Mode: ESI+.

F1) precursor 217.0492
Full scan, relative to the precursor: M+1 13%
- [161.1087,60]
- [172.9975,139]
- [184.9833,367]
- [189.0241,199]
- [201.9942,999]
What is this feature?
Composition C12H9O4+; not identified further. This scan alone may not settle the call. Much of the strong signal is not assigned to this ion. Eluted at 4074 s. Energy setting: 35.

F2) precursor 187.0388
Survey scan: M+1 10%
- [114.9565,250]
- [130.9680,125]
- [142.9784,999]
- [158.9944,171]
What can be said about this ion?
Reads as inorganic or metal-containing ion. Estimated probability 0.80. Eluted at 3982 s. Energy setting: 35.

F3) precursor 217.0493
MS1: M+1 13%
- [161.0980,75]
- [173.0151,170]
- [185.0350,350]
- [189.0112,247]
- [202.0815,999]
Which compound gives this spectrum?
Composition C12H9O4+; not identified further. This scan alone may not settle the call. Much of the strong signal is not assigned to this ion. Eluted at 4052 s. Energy setting: 35.

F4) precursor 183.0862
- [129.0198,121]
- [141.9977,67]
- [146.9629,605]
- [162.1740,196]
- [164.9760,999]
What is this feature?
Best ion formula, uncertain: C6H15O6+. This scan alone may not settle the call. Much of the strong signal is not assigned to this ion. Eluted at 3994 s. Energy setting: 35.

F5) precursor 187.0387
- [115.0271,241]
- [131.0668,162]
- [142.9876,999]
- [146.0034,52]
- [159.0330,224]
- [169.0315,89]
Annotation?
Reads as inorganic or metal-containing ion. This scan alone may not settle the call. Estimated probability 0.78. Eluted at 4035 s. Energy setting: 35.

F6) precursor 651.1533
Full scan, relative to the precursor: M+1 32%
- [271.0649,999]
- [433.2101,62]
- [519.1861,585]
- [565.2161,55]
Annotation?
Composition C29H31O17+; not identified further. This scan alone may not settle the call. Estimated probability 0.97. Eluted at 4030 s. Energy setting: 35.
Peak formulas, by exact mass: 519.1861: C26H31O11+ (loss of C3O6); 271.0649: C8H15O10+

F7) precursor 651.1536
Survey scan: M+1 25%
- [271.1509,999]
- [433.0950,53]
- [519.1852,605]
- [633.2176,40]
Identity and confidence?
Composition C29H31O17+; not identified further. This scan alone may not settle the call. Much of the strong signal is not assigned to this ion. Eluted at 4053 s. Energy setting: 35.

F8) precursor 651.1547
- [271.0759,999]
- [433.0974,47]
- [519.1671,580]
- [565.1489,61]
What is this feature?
Composition C29H31O17+; not identified further. This scan alone may not settle the call. Estimated probability 0.98. Eluted at 4088 s. Energy setting: 35.
Peak formulas, by exact mass: 433.0974: C17H21O13+; 271.0759: C19H11O2+

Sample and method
Listed for the study as a whole: Petroselinum crispum, blank sample
Instrument: LTQ-FT (Thermo Fisher Scientific)
Sample: organism: Petroselinum crispum; treatment: cultivation shelf grown, 15N labeled; cultivar: Paramount; tissue: shoot
Project: LC-MS analysis of parsley
Repository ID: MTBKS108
